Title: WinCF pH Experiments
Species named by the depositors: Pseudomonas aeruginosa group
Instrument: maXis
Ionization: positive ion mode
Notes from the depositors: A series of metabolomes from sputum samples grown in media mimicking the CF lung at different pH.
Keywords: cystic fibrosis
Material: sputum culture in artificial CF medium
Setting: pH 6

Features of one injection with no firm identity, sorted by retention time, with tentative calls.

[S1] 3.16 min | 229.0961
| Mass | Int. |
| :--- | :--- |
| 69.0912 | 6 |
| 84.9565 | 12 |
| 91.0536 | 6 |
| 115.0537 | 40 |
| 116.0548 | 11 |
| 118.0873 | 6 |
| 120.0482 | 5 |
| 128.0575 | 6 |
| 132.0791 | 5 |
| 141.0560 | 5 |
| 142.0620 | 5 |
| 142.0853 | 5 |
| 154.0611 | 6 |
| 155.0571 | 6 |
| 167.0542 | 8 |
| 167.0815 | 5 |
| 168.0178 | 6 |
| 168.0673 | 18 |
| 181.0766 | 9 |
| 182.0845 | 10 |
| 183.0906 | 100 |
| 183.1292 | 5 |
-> Likely formula C13H12N2O2 ([M+H]+, ion C13H13N2O2+). This scan alone may not settle the call. Confidence 0.81.
Peaks:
- m/z 183.0906 C12H11N2+ (loss of CH2O2)
- m/z 181.0766 C12H9N2+ (loss of CH4O2)
- m/z 168.0673 C11H8N2+•
- m/z 115.0537 C9H7+
- m/z 91.0536 C7H7+
Possible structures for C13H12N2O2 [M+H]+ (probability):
- CC1=NC(C(=O)O)Cc2c1[nH]c1ccccc21 29%
- CC1=NCC(C(=O)O)c2c1[nH]c1ccccc21 3%
- not listed 68%

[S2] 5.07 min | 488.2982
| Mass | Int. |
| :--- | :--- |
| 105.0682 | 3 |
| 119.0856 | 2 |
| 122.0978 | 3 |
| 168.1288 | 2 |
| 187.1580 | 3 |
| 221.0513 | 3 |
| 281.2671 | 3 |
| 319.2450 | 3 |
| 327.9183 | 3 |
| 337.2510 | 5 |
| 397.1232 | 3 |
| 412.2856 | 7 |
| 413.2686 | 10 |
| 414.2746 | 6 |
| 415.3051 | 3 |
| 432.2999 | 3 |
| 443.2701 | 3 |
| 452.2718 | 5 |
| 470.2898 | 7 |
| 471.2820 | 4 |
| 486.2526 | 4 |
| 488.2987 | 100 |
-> [M+Na]+ of C26H43NO6; a weak lead is glycocholic acid, CC(CCC(=O)NCC(=O)O)C1CCC2C3C(O)CC4CC(O)CCC4(C)C3CC(O)C12C or something close to it.

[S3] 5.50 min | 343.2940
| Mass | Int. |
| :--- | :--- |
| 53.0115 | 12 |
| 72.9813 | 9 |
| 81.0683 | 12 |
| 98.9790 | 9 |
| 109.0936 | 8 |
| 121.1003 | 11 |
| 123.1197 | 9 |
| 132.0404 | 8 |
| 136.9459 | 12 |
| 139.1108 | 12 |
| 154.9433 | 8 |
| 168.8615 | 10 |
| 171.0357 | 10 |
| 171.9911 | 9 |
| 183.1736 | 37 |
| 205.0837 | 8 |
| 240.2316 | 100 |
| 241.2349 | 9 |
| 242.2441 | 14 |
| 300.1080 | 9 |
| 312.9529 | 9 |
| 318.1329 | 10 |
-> Best ion formula, uncertain: C19H39N2O3+. Class: Carboxylic acids and derivatives. Confidence 0.90.
Peaks:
- m/z 240.2316 C15H30NO+
- m/z 183.1736 C12H23O+
- m/z 139.1108 C9H15O+
- m/z 121.1003 C9H13+

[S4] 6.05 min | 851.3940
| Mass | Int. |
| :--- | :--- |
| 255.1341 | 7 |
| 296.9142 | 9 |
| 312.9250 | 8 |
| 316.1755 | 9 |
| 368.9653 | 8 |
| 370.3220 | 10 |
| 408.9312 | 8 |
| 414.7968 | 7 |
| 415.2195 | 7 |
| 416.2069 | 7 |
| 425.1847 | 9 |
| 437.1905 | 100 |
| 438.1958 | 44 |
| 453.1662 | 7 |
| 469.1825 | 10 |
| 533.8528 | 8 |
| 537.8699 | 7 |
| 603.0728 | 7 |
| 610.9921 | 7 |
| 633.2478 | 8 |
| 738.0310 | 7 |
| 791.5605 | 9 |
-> Best ion formula, uncertain: C48H60NaO12+. This scan alone may not settle the call. Confidence 0.70.
Peaks:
- m/z 633.2478 C37H38NaO8+
- m/z 425.1847 C30H26NaO+
- m/z 415.2195 C17H35O11+
- m/z 255.1341 C15H20NaO2+

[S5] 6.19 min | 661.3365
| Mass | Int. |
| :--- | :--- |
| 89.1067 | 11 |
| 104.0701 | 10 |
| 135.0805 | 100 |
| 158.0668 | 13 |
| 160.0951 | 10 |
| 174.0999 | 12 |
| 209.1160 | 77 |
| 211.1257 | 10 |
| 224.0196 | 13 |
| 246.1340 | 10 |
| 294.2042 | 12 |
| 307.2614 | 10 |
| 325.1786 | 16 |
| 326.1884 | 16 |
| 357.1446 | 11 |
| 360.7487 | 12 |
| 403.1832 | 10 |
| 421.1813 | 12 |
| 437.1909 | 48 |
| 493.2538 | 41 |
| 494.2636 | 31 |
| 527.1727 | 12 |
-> Best ion formula, uncertain: C39H49O9+. This scan alone may not settle the call. Confidence 0.77.
Peaks:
- m/z 494.2636 C30H38O6+•
- m/z 326.1884 C21H26O3+•
- m/z 325.1786 C21H25O3+
- m/z 307.2614 C20H35O2+
- m/z 209.1160 C12H17O3+
- m/z 135.0805 C9H11O+
Possible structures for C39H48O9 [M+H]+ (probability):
- COC(O)COc1ccc(C(C)(C)c2ccc(OCC(O)COc3ccc(C(C)(C)c4ccc(OCC(O)OC)cc4)cc3)cc2)cc1 15%
- CC(C)(c1ccc(OCC(O)CO)cc1)c1ccc(OCC(O)COc2ccc(C(C)(C)c3ccc(OCC(O)CO)cc3)cc2)cc1 9%
- not listed 76%

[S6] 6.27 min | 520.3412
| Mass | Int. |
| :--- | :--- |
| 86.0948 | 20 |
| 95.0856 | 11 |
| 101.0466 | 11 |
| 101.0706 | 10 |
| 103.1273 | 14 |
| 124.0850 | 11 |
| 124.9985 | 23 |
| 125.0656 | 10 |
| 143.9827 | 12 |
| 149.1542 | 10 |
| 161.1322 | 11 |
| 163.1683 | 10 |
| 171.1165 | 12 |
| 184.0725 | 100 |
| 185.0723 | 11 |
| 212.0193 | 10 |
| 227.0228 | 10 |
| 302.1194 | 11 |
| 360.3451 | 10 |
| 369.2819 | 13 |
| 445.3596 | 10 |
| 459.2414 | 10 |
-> Tentatively the lipid LPC 18:2 (C26H50NO7P, [M+H]+). Confidence 0.57.
Peaks:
- m/z 360.3451 C21H46NO3+
- m/z 171.1165 C13H15+
- m/z 161.1322 C12H17+
- m/z 95.0856 C7H11+

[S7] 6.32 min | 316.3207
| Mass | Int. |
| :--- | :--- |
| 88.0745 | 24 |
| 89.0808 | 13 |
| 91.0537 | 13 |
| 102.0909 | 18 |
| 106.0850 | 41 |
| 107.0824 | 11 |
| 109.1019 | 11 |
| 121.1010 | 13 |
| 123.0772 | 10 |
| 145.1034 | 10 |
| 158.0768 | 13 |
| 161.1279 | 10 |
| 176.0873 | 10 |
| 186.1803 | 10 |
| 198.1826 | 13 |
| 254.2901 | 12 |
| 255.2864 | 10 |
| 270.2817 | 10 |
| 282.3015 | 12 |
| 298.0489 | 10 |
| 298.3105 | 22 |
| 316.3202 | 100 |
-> The ion is C19H42NO2+.

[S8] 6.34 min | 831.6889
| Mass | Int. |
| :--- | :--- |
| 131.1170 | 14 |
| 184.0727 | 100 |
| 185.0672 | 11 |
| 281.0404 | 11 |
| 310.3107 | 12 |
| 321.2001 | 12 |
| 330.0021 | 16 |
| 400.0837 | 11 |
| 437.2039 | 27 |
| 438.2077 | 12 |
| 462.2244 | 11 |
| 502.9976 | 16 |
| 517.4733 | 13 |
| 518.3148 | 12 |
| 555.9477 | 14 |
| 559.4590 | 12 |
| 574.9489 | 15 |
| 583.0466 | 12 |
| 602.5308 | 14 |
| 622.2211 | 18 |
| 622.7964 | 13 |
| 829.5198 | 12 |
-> Best ion formula, uncertain: C47H96N2O7P+. This scan alone may not settle the call.

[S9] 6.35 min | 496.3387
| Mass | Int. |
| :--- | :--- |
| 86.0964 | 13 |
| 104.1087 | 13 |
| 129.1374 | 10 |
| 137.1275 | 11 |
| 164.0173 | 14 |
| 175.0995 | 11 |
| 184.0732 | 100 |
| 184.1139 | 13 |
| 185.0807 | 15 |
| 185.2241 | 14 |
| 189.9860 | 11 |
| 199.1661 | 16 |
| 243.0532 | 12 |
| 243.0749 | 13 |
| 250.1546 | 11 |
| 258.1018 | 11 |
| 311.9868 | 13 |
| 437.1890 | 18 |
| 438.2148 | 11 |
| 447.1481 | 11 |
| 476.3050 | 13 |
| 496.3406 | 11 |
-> Best ion formula, uncertain: C24H51NO7P+.

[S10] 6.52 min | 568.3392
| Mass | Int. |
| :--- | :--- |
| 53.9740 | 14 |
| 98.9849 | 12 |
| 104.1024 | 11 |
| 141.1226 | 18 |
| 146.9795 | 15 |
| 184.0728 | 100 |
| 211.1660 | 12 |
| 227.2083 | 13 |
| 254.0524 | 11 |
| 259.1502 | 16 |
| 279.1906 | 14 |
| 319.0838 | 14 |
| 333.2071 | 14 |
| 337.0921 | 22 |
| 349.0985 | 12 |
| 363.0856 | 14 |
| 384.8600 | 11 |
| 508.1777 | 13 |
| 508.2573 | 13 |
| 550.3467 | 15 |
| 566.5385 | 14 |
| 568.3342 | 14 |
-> Best ion formula, uncertain: C30H51NO7P+.

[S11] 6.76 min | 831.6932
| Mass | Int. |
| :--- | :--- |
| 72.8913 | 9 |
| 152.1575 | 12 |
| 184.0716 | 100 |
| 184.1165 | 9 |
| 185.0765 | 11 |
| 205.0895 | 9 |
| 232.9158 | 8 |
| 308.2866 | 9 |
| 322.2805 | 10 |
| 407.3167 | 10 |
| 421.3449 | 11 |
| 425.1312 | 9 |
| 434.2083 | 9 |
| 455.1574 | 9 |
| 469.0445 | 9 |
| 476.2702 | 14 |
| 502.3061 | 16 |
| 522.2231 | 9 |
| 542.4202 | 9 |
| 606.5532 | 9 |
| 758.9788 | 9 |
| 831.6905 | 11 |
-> Best ion formula, uncertain: C47H96N2O7P+.

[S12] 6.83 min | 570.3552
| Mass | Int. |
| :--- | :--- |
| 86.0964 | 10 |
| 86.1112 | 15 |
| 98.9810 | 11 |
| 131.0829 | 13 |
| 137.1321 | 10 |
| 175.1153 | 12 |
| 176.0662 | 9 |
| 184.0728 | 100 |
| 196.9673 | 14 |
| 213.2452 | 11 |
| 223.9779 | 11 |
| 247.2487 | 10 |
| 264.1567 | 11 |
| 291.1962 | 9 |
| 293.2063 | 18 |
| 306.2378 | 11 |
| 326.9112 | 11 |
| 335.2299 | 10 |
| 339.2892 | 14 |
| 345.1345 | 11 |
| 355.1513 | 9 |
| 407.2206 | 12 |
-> Best ion formula, uncertain: C30H53NO7P+. Class: Glycerophospholipids. Confidence 0.81.
Peaks:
- m/z 407.2206 C19H36O7P+
- m/z 345.1345 C15H24NO6P+•
- m/z 339.2892 C21H39O3+
- m/z 291.1962 C18H27O3+
- m/z 137.1321 C10H17+
- m/z 86.0964 C5H12N+

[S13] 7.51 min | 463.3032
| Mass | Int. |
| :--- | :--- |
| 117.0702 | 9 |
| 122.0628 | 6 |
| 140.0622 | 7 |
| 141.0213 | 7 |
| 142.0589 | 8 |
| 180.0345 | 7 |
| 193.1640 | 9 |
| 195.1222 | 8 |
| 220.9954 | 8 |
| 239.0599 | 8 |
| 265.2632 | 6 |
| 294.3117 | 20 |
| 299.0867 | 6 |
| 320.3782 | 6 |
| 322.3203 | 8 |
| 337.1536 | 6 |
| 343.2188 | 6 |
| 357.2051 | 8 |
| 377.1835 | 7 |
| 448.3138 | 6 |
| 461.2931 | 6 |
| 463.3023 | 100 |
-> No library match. No formula scored well. Low-mass fragments fit 117.0702 C9H9+.

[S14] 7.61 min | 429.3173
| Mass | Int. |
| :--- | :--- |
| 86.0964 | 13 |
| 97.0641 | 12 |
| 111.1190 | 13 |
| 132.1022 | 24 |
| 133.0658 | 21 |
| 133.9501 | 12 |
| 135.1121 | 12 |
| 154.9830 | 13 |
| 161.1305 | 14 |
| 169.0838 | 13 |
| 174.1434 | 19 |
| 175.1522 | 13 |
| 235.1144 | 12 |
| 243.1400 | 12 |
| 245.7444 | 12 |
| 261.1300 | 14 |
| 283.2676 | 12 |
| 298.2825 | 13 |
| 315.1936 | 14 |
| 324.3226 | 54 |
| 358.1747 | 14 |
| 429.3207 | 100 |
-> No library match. No formula scored well. Low-mass fragments fit 135.1121 C5H15N2O2+, 132.1022 C6H14NO2+, 86.0964 C5H12N+.

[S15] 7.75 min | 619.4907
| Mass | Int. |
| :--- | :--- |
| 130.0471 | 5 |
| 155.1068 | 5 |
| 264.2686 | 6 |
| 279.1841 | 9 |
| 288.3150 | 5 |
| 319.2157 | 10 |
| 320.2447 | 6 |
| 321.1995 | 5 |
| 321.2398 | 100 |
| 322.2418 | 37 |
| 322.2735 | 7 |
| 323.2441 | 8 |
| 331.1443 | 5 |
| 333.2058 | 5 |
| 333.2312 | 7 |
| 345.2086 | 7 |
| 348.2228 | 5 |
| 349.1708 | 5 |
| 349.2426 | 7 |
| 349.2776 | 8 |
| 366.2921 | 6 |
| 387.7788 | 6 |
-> Best ion formula, uncertain: C38H67O6+. This scan alone may not settle the call.

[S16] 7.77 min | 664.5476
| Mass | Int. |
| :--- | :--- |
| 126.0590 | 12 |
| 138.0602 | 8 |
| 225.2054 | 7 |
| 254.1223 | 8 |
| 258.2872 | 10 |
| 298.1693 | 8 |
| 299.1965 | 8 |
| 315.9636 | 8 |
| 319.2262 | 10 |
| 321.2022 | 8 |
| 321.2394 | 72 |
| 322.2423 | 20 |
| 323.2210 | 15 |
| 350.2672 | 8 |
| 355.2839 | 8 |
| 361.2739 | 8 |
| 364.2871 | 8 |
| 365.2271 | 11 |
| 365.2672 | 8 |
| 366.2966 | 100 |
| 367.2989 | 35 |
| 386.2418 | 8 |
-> Best ion formula, uncertain: C40H74NO6+. This scan alone may not settle the call.

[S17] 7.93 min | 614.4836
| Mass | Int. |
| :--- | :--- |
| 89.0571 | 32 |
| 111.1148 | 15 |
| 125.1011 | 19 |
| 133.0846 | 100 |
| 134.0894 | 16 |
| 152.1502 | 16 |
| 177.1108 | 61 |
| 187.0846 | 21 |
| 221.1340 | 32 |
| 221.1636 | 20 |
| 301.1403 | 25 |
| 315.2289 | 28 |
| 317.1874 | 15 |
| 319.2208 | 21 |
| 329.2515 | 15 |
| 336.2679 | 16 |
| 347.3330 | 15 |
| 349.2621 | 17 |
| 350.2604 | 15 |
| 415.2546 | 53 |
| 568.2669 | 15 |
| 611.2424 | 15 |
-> Best ion formula, uncertain: C31H68NO10+. This scan alone may not settle the call. Much of the strong signal is not assigned to this ion.

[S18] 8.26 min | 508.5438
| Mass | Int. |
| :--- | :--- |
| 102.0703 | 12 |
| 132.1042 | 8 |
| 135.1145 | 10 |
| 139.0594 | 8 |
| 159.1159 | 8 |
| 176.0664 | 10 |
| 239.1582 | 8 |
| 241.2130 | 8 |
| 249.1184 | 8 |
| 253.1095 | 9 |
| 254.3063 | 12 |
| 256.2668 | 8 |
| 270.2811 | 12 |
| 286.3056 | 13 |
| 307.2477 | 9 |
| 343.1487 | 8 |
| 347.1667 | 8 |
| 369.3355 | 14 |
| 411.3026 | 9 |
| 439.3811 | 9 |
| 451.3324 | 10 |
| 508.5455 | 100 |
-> Best ion formula, uncertain: C34H70NO+. This scan alone may not settle the call.

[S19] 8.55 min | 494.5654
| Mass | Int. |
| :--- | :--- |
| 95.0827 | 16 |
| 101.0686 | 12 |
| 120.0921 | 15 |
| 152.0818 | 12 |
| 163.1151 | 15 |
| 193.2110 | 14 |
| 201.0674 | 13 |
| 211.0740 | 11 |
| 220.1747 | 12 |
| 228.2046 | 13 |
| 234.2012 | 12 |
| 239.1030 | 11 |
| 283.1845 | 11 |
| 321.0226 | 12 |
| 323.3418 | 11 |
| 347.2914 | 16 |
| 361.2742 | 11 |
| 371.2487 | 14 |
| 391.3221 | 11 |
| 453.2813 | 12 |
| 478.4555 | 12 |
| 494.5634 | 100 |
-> Best ion formula, uncertain: C34H72N+. This scan alone may not settle the call. Much of the strong signal is not assigned to this ion.

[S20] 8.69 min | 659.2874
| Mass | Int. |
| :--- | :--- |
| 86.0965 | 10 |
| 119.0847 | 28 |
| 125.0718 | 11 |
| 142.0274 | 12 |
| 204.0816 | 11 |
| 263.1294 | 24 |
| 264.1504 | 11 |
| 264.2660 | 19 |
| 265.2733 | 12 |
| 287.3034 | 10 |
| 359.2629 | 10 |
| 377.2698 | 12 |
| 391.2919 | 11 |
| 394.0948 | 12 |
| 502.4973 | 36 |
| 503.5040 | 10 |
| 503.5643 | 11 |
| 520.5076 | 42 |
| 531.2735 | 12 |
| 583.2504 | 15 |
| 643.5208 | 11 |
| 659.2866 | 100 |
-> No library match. No formula scored well. Low-mass fragments fit 125.0718 C6H9N2O+, 119.0847 C9H11+, 86.0965 C5H12N+.

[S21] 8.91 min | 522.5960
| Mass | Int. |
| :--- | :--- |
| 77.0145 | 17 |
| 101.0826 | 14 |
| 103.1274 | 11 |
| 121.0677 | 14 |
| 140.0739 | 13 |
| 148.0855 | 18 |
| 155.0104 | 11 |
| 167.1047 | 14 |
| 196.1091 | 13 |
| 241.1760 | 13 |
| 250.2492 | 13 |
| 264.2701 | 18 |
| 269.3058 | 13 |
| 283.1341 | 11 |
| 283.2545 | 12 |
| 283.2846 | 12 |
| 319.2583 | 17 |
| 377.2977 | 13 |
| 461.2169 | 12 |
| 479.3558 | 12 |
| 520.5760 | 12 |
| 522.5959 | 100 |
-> Best ion formula, uncertain: C36H76N+. Much of the strong signal is not assigned to this ion.

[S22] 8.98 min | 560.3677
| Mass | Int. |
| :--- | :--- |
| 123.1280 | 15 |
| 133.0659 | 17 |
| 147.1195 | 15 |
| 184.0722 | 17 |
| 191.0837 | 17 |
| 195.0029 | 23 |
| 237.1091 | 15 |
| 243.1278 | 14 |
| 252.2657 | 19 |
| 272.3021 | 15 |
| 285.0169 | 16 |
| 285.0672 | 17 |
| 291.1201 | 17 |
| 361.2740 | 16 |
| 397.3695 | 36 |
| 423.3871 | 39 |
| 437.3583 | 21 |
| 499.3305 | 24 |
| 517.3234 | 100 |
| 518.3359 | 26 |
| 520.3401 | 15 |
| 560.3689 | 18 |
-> Best ion formula, uncertain: C27H56NNaO7P+. Class: Glycerophospholipids. Confidence 0.58.
Peaks:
- m/z 560.3689 C27H56NNaO7P+ precursor
- m/z 517.3234 C25H51NaO7P+ (loss of C2H5N)
- m/z 437.3583 C25H50NaO4+
- m/z 397.3695 C25H49O3+
- m/z 195.0029 C3H9NaO6P+
